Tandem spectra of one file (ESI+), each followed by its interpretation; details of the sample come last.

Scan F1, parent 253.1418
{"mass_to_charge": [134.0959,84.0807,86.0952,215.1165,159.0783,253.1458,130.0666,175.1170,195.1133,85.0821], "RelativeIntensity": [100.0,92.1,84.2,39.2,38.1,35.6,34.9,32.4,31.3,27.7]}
Low-mass fragments fit 134.0959 C9H12N+, 84.0807 C5H10N+. Possible markers: 84.0807 (lysine or pipecolate immonium). Retention 104 s.

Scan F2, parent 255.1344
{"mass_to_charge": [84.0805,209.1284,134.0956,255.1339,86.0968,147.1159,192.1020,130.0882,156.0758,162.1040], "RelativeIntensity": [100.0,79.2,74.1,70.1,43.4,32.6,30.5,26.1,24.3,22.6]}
Ion C12H19N2O4+, likely [M+H]+ of C12H18N2O4; structure open. Retention 108 s.

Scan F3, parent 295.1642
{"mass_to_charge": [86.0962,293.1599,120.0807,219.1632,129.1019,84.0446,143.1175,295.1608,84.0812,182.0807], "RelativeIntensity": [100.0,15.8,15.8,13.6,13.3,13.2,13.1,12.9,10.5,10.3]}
Ion C15H23N2O4+, likely [M+H]+ of C15H22N2O4; structure open. This scan alone may not settle the call. Retention 96 s.
Structure candidates for C15H22N2O4 [M+H]+, most likely first: H-Leu-Tyr-OH, CC(C)CC(N)C(=O)NC(Cc1ccc(O)cc1)C(=O)O (0.12); Ile-Tyr, CCC(C)C(N)C(=O)NC(Cc1ccc(O)cc1)C(=O)O (0.04); something else (0.84)
Peak formulas, by exact mass: m/z 219.1632 C14H21NO+•; m/z 182.0807 C9H12NO3+; m/z 143.1175 C7H15N2O+; m/z 129.1019 C6H13N2O+; m/z 120.0807 C8H10N+; m/z 86.0962 C5H12N+; m/z 84.0812 C5H10N+; m/z 84.0446 C4H6NO+

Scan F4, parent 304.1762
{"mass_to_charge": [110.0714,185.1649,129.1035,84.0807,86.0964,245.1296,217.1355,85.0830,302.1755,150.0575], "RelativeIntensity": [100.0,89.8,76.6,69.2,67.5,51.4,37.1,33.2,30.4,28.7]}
Best ion formula, uncertain: C15H22N5O2+. This scan alone may not settle the call. Retention 96 s.

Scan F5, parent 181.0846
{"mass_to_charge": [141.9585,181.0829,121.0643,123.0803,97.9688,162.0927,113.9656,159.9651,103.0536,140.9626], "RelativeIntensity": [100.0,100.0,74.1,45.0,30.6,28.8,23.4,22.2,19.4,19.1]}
Neutral losses: C2H4O2 to 121.0643. Retention 103 s.

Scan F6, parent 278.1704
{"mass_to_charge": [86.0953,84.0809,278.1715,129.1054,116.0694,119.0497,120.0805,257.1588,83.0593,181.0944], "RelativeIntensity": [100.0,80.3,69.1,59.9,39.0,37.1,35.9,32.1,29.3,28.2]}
Low-mass fragments fit 84.0809 C5H10N+. Possible markers: 84.0809 (lysine or pipecolate immonium). Retention 93 s.

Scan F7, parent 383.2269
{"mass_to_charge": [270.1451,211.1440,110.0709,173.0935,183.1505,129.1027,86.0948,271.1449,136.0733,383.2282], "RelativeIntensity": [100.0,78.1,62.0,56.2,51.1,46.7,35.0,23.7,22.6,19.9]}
Best ion formula, uncertain: C18H31N4O5+. This scan alone may not settle the call. Retention 103 s.
Peak formulas, by exact mass: m/z 383.2282 precursor; m/z 271.1449 C16H19N2O2+; m/z 270.1451 C12H20N3O4+; m/z 211.1440 C11H19N2O2+; m/z 183.1505 C10H19N2O+; m/z 173.0935 C7H13N2O3+; m/z 129.1027 C6H13N2O+; m/z 110.0709 C5H8N3+

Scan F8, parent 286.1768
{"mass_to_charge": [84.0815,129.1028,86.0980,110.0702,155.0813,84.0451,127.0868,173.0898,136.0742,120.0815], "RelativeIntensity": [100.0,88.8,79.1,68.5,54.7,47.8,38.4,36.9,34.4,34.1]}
Ion C13H24N3O4+, likely [M+H]+ of C13H23N3O4; structure open. Retention 114 s.

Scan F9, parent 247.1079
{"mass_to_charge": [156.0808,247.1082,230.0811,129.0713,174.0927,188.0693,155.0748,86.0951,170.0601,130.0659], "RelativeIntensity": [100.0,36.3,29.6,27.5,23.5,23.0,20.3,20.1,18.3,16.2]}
Ion C13H15N2O3+, likely [M+H]+ of C13H14N2O3; structure open. Retention 128 s.
Structure candidates for C13H14N2O3 [M+H]+, most likely first: O=C(O)C1Cc2c([nH]c3ccccc23)C(CO)N1 (0.43); 2-amino-5-(1H-indol-3-yl)-4-oxopentanoic acid, NC(CC(=O)Cc1c[nH]c2ccccc12)C(=O)O (0.04); something else (0.53)
Peak formulas, by exact mass: m/z 247.1082 precursor; m/z 230.0811 C13H12NO3+ (NH3 lost); m/z 174.0927 C11H12NO+ (C2H3NO2 lost); m/z 170.0601 C11H8NO+ (C2H7NO2 lost); m/z 156.0808 C11H10N+ (C2H5NO3 lost); m/z 130.0659 C9H8N+

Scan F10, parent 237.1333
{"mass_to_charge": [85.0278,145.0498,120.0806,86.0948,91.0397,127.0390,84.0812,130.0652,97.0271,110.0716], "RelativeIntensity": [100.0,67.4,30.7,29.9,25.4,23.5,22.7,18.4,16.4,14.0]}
Low-mass fragments fit 130.0652 C9H8N+, 120.0806 C8H10N+, 91.0397 C3H7O3+, 84.0812 C5H10N+. Possible markers: 130.0652 (indole methylene), 120.0806 (phenylalanine immonium), 84.0812 (lysine or pipecolate immonium). Retention 120 s.

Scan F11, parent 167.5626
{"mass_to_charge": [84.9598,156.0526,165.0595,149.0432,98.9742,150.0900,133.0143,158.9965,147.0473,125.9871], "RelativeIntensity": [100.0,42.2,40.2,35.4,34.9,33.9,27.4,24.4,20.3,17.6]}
Not annotated. Retention 123 s.

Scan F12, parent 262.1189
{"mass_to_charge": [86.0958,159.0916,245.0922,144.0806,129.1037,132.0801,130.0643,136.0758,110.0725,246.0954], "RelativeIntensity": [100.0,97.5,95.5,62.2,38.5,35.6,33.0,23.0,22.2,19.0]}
Likely Trp-gly, NC(Cc1c[nH]c2ccccc12)C(=O)NCC(=O)O or a close isomer (C13H15N3O3, [M+H]+). Likely class: Carboxylic acids and derivatives. Retention 94 s.
Structure candidates for C13H15N3O3 [M+H]+, most likely first: Trp-gly, NC(Cc1c[nH]c2ccccc12)C(=O)NCC(=O)O (0.43); Glycyl-tryptophan, NCC(=O)NC(Cc1c[nH]c2ccccc12)C(=O)O (0.22); something else (0.35)
Peak formulas, by exact mass: m/z 245.0922 C13H13N2O3+ (NH3 lost); m/z 159.0916 C10H11N2+; m/z 144.0806 C10H10N+; m/z 136.0758 C8H10NO+; m/z 132.0801 C9H10N+; m/z 86.0958 C5H12N+

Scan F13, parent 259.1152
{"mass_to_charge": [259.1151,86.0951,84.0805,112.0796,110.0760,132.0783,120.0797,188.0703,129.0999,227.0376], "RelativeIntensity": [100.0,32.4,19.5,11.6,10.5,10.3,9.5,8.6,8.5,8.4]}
Low-mass fragments fit 84.0805 C5H10N+. Possible markers: 84.0805 (lysine or pipecolate immonium). Retention 120 s.

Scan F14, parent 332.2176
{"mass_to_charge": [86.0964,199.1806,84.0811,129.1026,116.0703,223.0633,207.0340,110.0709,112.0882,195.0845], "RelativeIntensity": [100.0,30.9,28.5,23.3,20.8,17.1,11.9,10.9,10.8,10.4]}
Ion C15H30N3O5+, likely [M+H]+ of C15H29N3O5; structure open. This scan alone may not settle the call. Retention 114 s.
Peak formulas, by exact mass: m/z 199.1806 C11H23N2O+; m/z 129.1026 C6H13N2O+; m/z 116.0703 C5H10NO2+; m/z 110.0709 C5H8N3+; m/z 86.0964 C5H12N+; m/z 84.0811 C5H10N+

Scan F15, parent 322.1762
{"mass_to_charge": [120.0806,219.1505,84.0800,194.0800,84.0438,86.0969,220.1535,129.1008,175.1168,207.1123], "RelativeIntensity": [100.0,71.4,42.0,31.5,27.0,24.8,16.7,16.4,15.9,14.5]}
Best ion formula, uncertain: C16H24N3O4+. Retention 117 s.
Peak formulas, by exact mass: m/z 219.1505 C13H19N2O+; m/z 207.1123 C11H15N2O2+; m/z 120.0806 C8H10N+; m/z 86.0969 C5H12N+; m/z 84.0800 C5H10N+; m/z 84.0438 C4H6NO+

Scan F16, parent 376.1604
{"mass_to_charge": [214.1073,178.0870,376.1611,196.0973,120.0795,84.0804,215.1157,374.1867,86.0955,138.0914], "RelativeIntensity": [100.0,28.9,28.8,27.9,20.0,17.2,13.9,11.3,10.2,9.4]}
Best ion formula, uncertain: C16H26NO9+. Retention 100 s.
Peak formulas, by exact mass: m/z 376.1611 precursor; m/z 214.1073 C10H16NO4+; m/z 196.0973 C10H14NO3+; m/z 178.0870 C10H12NO2+; m/z 138.0914 C8H12NO+; m/z 84.0804 C5H10N+

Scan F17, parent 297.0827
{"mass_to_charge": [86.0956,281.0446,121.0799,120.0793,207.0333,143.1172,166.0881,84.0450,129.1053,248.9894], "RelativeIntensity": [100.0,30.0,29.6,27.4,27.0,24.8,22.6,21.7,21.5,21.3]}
Low-mass fragments fit 86.0956 C5H12N+, 84.0450 C4H6NO+. Possible markers: 86.0956 (leucine or isoleucine immonium), 84.0450 (glutamate or glutamine fragment). Retention 93 s.

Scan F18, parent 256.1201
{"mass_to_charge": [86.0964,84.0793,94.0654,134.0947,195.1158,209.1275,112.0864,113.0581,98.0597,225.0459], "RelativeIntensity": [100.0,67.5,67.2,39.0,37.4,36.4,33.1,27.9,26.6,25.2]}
Best ion formula, uncertain: C12H18NO5+. This scan alone may not settle the call. Some main peaks are unassigned, so the spectrum may be mixed. Retention 94 s.

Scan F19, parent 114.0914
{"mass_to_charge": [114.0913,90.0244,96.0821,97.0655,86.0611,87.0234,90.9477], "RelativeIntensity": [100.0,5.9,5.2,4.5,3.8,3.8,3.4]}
Ion C6H12NO+, likely [M+H]+ of C6H11NO; structure open. Retention 94 s.

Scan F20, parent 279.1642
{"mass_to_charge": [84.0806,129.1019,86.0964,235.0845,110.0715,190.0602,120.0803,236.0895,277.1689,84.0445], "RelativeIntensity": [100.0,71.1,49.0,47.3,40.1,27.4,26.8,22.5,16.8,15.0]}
Low-mass fragments fit 120.0803 C8H10N+, 86.0964 C5H12N+, 84.0806 C5H10N+. Possible markers: 120.0803 (phenylalanine immonium), 86.0964 (leucine or isoleucine immonium), 84.0806 (lysine or pipecolate immonium). Retention 126 s.

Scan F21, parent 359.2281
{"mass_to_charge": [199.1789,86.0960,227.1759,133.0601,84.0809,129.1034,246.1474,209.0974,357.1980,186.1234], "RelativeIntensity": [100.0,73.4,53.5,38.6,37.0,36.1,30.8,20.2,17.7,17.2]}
Ion C16H31N4O5+, likely [M+H]+ of C16H30N4O5; structure open. Likely class: Polypeptides. This scan alone may not settle the call. Retention 110 s.
Structure candidates for C16H30N4O5 [M+H]+, most likely first: Ile-Leu-Asn, CCC(C)C(N)C(=O)NC(CC(C)C)C(=O)NC(CC(N)=O)C(=O)O (0.04); Leu-Ile-Asn, CCC(C)C(NC(=O)C(N)CC(C)C)C(=O)NC(CC(N)=O)C(=O)O (0.03); Leu-Leu-Asn, CC(C)CC(N)C(=O)NC(CC(C)C)C(=O)NC(CC(N)=O)C(=O)O (0.03); something else (0.90)
Peak formulas, by exact mass: m/z 227.1759 C12H23N2O2+; m/z 186.1234 C8H16N3O2+; m/z 133.0601 C4H9N2O3+; m/z 129.1034 C6H13N2O+; m/z 86.0960 C5H12N+; m/z 84.0809 C5H10N+

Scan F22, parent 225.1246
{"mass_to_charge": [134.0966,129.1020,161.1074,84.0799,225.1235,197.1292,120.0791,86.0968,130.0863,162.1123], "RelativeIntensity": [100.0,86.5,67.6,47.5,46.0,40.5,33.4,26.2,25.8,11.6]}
Ion C11H17N2O3+, likely [M+H]+ of C11H16N2O3; structure open. Likely class: Carboxylic acids and derivatives. Retention 128 s.
Peak formulas, by exact mass: m/z 225.1235 precursor; m/z 197.1292 C10H17N2O2+ (CO lost); m/z 161.1074 C10H13N2+ (CH2O2 + H2O lost); m/z 134.0966 C9H12N+ (C2H5NO3 lost); m/z 130.0863 C6H12NO2+ (C5H5NO lost); m/z 129.1020 C6H13N2O+ (C5H4O2 lost); m/z 86.0968 C5H12N+; m/z 84.0799 C5H10N+

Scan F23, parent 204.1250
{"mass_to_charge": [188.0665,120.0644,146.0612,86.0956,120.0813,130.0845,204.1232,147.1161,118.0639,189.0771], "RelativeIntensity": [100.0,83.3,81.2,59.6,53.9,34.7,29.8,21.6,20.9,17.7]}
Best ion formula, uncertain: C9H18NO4+. This scan alone may not settle the call. Some main peaks are unassigned, so the spectrum may be mixed. Retention 119 s.

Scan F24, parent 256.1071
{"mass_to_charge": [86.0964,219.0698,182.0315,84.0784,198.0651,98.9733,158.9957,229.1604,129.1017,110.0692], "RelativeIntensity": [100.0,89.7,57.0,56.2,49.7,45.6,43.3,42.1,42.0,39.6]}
Low-mass fragments fit 86.0964 C5H12N+. Possible markers: 86.0964 (leucine or isoleucine immonium). Retention 128 s.

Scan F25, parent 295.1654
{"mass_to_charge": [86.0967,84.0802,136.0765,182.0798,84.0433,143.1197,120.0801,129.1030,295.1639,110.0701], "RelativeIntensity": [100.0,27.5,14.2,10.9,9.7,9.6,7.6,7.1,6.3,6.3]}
Tentatively H-Leu-Tyr-OH, CC(C)CC(N)C(=O)NC(Cc1ccc(O)cc1)C(=O)O or a related isomer (C15H22N2O4, [M+H]+). Likely class: Carboxylic acids and derivatives. Retention 127 s.
Structure candidates for C15H22N2O4 [M+H]+, most likely first: H-Leu-Tyr-OH, CC(C)CC(N)C(=O)NC(Cc1ccc(O)cc1)C(=O)O (0.43); Ile-Tyr, CCC(C)C(N)C(=O)NC(Cc1ccc(O)cc1)C(=O)O (0.11); something else (0.46)
Peak formulas, by exact mass: m/z 295.1639 precursor; m/z 136.0765 C8H10NO+; m/z 129.1030 C6H13N2O+; m/z 120.0801 C8H10N+; m/z 86.0967 C5H12N+; m/z 84.0802 C5H10N+

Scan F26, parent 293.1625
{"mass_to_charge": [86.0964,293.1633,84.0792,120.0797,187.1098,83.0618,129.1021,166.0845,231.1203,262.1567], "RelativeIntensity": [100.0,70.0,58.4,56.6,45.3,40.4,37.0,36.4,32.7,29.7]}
Low-mass fragments fit 86.0964 C5H12N+. Possible markers: 86.0964 (leucine or isoleucine immonium). Retention 95 s.

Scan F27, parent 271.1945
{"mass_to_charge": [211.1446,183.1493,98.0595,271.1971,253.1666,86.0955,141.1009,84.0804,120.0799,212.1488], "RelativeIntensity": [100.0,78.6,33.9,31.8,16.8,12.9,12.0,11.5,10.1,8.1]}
Low-mass fragments fit 84.0804 C5H10N+. Retention 94 s.

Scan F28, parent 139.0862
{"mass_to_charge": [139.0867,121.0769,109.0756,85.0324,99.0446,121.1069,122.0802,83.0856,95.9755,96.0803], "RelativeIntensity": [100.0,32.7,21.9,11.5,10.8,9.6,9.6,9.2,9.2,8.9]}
The ion is C7H11N2O+. This scan alone may not settle the call. Retention 107 s.

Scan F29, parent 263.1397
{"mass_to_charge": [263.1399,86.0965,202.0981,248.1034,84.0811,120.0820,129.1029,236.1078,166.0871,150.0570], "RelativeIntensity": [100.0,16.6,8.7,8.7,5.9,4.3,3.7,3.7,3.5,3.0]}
Ion C14H19N2O3+, likely [M+H]+ of C14H18N2O3; structure open. This scan alone may not settle the call. Retention 124 s.
Peak formulas, by exact mass: m/z 263.1399 precursor; m/z 202.0981 C13H14O2+•; m/z 166.0871 C9H12NO2+ (C5H7NO lost); m/z 129.1029 C6H13N2O+; m/z 120.0820 C8H10N+; m/z 86.0965 C5H12N+; m/z 84.0811 C5H10N+

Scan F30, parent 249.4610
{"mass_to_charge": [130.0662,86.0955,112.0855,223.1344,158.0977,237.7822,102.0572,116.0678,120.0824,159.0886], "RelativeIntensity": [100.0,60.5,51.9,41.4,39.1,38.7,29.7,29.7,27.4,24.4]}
Unassigned. Retention 107 s.

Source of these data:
Organism or sample type: Paraeggerthella hongkongensis
Instrument: maXis
Preparation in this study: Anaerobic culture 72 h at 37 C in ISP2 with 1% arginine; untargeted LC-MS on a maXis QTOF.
This injection: method: maXis; setting: anaerobic, 37 C; medium: ISP2 with 1% arginine; strain: RC22A; time: 72 h
Study: UCSF E lenta cultures of 30 isolates
Repository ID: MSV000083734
